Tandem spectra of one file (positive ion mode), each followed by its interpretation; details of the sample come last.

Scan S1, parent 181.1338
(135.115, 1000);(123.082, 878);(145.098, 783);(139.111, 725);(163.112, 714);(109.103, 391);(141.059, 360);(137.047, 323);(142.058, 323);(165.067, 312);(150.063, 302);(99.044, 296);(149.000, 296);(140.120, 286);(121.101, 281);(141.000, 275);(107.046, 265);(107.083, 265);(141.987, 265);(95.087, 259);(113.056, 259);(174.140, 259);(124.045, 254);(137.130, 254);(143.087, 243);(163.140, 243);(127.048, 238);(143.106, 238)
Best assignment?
Tentative composition C10H17N2O+. Eluted at 3.7 min.

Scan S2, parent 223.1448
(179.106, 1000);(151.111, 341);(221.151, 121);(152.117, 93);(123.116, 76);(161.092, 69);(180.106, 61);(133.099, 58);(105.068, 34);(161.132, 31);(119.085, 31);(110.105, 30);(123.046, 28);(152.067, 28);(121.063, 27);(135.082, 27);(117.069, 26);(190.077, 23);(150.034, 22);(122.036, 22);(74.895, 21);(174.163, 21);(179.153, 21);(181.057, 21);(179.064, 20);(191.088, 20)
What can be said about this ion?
Tentative composition C12H19N2O2+. Eluted at 3.9 min.

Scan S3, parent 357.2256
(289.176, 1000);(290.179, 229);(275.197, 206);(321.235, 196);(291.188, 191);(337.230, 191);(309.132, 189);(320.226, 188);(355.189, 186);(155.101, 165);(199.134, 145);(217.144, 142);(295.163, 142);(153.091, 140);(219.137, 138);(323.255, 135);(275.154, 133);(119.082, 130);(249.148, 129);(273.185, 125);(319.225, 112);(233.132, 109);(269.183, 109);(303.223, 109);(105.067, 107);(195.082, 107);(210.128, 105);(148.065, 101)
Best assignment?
Tentative composition C23H33OS+. Another ion of the same compound would help confirm this. Eluted at 5.4 min.

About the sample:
Species: Cyanobacteria
Acquired on: maXis
Preparation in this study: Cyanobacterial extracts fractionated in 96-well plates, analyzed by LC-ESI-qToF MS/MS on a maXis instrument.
Method: LC-ESI-qToF MS/MS, maXis
Project: Cyanobacteria
